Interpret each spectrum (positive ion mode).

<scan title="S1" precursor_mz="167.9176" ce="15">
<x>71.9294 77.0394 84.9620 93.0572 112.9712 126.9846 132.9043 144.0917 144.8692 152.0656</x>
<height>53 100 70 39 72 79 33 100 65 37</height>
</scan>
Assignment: Reads as inorganic or metal-containing ion. This scan alone may not settle the call. Confidence 0.78. Elutes at 875 s.

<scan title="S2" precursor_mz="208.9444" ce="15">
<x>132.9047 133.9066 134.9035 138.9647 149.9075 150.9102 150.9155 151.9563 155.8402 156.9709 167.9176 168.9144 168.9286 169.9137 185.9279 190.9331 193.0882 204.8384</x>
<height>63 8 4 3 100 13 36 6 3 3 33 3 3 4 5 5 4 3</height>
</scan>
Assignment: Reads as inorganic or metal-containing ion. Confidence 0.80. Elutes at 879 s.

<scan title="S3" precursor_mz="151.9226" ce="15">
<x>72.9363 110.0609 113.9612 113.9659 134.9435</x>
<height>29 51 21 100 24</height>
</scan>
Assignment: Reads as inorganic or metal-containing ion. This scan alone may not settle the call. Confidence 0.78. Elutes at 882 s.

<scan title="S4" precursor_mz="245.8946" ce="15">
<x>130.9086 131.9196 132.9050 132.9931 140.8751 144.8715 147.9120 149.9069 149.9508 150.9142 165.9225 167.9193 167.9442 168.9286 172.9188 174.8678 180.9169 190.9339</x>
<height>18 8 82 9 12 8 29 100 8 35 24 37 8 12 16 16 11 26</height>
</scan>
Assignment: Reads as inorganic or metal-containing ion. Confidence 0.80. Elutes at 882 s.

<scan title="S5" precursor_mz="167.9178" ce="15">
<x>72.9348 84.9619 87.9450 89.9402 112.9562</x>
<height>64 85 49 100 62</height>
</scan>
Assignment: Reads as inorganic or metal-containing ion. This scan alone may not settle the call. Confidence 0.78. Elutes at 883 s.

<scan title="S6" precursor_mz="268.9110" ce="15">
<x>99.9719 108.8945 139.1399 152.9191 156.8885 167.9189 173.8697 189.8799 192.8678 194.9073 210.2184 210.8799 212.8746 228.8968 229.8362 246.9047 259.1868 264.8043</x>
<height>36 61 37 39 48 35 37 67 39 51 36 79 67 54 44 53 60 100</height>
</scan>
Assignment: Formula: undetermined. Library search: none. Elutes at 884 s.

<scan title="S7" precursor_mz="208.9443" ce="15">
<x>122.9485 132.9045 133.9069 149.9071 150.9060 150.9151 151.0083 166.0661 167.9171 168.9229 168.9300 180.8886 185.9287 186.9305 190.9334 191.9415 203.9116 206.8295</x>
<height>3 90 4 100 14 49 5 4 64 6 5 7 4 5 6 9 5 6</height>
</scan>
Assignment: Reads as inorganic or metal-containing ion. Confidence 0.80. Elutes at 886 s.

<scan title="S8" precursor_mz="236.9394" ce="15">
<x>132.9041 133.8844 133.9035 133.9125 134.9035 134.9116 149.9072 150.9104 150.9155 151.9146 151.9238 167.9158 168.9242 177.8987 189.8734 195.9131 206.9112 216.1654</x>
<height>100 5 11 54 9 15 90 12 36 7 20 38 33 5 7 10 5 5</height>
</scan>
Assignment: Reads as inorganic or metal-containing ion. Confidence 0.80. Elutes at 886 s.

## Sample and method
Mass spectrometer: Waters SYNAPT G2-S
